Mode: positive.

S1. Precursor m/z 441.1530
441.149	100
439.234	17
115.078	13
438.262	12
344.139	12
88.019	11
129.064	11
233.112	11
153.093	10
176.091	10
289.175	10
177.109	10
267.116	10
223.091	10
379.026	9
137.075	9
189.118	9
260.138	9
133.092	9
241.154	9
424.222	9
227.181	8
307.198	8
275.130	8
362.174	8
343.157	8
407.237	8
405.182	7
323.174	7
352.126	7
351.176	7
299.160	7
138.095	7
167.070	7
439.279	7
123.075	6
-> Best ion formula, uncertain: C22H26NaO8+. This scan alone may not settle the call. Observed at 3.6 min.

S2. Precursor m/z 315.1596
279.138	100 (C19H19O2+)
297.148	32 (C19H21O3+)
280.143	30
211.074	28 (C14H11O2+)
149.062	28
212.080	18
225.090	13 (C15H13O2+)
298.154	12
199.077	11 (C13H11O2+)
241.089	9
150.060	9
226.095	8
315.156	7 (precursor)
237.095	7
121.109	6
155.107	5 (C9H15O2+)
107.051	5
166.083	5
170.109	5
299.113	4
242.098	4
159.085	4
213.118	4
200.078	4
297.198	4
255.093	4
296.182	4
206.164	4
252.189	4
281.173	4
278.754	4
187.107	3
165.059	3
256.122	3
312.120	3
270.170	3
-> Likely formula C19H22O4 ([M+H]+, ion C19H23O4+). This scan alone may not settle the call. (p = 0.78). Observed at 3.4 min.

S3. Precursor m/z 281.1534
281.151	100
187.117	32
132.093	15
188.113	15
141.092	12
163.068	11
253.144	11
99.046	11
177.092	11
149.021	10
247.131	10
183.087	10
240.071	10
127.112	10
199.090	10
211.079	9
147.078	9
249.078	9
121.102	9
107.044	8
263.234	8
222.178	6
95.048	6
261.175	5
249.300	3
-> Low-mass fragments fit 141.092 C8H13O2+, 121.102 C9H13+. Formula: undetermined. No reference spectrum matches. Observed at 3.5 min.

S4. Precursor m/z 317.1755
107.049	100 (C7H7O+)
187.111	56 (C13H15O+)
149.059	55 (C9H9O2+)
161.103	17
133.081	17
137.128	16
235.159	15
163.111	14 (C11H15O+)
281.151	14
157.083	14
243.062	13
280.166	13
258.199	13
151.062	12
172.110	11
175.146	11
147.083	10
243.090	10
299.259	10
317.171	9 (precursor)
111.107	8
315.121	8
107.071	8 (C4H11O3+)
261.107	4
-> Likely formula C19H24O4 ([M+H]+, ion C19H25O4+). This scan alone may not settle the call. (p = 0.77). Observed at 3.5 min.

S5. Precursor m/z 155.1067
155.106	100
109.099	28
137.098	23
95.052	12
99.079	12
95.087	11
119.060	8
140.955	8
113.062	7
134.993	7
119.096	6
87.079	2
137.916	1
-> Likely formula C9H14O2 ([M+H]+, ion C9H15O2+). Observed at 3.6 min.

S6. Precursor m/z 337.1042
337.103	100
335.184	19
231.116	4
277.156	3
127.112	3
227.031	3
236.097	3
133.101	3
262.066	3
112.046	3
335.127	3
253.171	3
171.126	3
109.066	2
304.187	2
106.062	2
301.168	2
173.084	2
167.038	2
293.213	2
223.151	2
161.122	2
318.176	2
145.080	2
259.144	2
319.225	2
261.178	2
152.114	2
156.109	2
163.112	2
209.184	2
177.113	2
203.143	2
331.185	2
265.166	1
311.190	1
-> Best ion formula, uncertain: C18H18NaO5+. This ion alone may not settle the call. Observed at 3.4 min.

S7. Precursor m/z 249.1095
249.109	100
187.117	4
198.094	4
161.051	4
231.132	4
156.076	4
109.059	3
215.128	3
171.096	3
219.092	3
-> The ion is C12H18NaO4+. This scan alone may not settle the call. Observed at 3.7 min.

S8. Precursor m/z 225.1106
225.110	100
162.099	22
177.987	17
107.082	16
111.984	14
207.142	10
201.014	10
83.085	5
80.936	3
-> Best ion formula, uncertain: C10H18NaO4+. This scan alone may not settle the call. Observed at 3.5 min.

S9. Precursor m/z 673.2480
181.050	100 (C9H9O4+)
343.102	36 (C15H19O9+)
313.098	13
325.100	11
151.035	9
331.152	9 (C19H23O5+)
182.055	7
199.063	5
225.105	4
314.093	4
381.137	4
93.070	4
135.072	4
230.031	4
233.112	4
115.040	4
332.102	3
249.110	3
292.195	3
177.094	3
349.217	3
181.084	3
335.100	3
-> Likely formula C34H40O14 ([M+H]+, ion C34H41O14+). Class: Tannins. This scan alone may not settle the call. (p = 0.82). Observed at 3.5 min.

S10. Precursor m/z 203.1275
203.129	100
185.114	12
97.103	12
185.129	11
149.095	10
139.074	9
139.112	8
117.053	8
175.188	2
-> Likely formula C10H18O4 ([M+H]+, ion C10H19O4+). Observed at 3.5 min.

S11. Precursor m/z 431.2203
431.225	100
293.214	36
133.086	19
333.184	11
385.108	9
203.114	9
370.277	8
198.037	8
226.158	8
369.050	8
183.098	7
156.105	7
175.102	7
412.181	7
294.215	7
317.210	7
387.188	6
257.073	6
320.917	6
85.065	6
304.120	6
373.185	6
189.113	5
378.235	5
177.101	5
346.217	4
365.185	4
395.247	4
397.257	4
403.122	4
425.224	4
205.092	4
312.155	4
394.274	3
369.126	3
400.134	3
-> Best ion formula, uncertain: C19H36NaO9+. This ion alone may not settle the call. Observed at 3.7 min.

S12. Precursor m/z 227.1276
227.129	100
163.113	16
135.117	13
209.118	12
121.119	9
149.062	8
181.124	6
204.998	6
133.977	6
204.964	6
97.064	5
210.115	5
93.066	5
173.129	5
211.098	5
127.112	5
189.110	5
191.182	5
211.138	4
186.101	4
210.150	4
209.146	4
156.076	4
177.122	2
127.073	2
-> Likely formula C12H18O4 ([M+H]+, ion C12H19O4+). Observed at 3.7 min.

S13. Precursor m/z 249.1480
249.147	100 (precursor)
107.048	11 (C7H7O+)
151.038	9 (C8H7O3+)
199.095	6
191.066	5
189.112	5
-> Likely formula C15H20O3 ([M+H]+, ion C15H21O3+). (p = 0.71). Observed at 3.5 min.
Candidates for C15H20O3 [M+H]+, with the chance of each: 5-hydroxy-7-methyl-2-pentyl-2,3-dihydrochromen-4-one, CCCCCC1CC(=O)c2c(O)cc(C)cc2O1 16% | 4-hydroxy-3-oct-1-enylbenzoic acid, CCCCCCC=Cc1cc(C(=O)O)ccc1O 5% | heptyl 4-formylbenzoate, CCCCCCCOC(=O)c1ccc(C=O)cc1 4% | not listed 75%

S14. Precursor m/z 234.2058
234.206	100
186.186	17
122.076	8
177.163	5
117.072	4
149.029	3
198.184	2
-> Best ion formula, uncertain: C12H28NO3+. Observed at 3.4 min.

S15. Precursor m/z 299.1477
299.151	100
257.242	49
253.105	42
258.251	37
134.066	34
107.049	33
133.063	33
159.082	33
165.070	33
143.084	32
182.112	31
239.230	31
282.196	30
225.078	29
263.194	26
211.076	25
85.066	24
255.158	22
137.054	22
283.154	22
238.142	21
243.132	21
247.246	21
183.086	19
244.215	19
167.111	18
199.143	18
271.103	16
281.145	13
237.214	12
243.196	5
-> Neutral losses: CO2 to 255.158, C2H6O to 253.105. Low-mass fragments fit 85.066 C5H9O+. Formula: undetermined. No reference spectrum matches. Observed at 3.7 min.

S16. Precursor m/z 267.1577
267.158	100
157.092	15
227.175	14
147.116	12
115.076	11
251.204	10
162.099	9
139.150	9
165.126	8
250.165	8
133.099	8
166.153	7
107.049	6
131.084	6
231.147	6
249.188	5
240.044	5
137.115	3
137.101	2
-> Best ion formula, uncertain: C15H23O4+. This scan alone may not settle the call. Observed at 3.5 min.

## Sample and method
Organism or sample type: Homo sapiens
Mass spectrometer: maXis
Preparation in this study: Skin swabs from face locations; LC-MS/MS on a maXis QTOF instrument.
Time: day 1, 4 hours after first use
Material: facial skin swab
Treatment: Colgate facial cleanser
Data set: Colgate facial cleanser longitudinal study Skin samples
Tags: Facial cleanser, skin, temporal
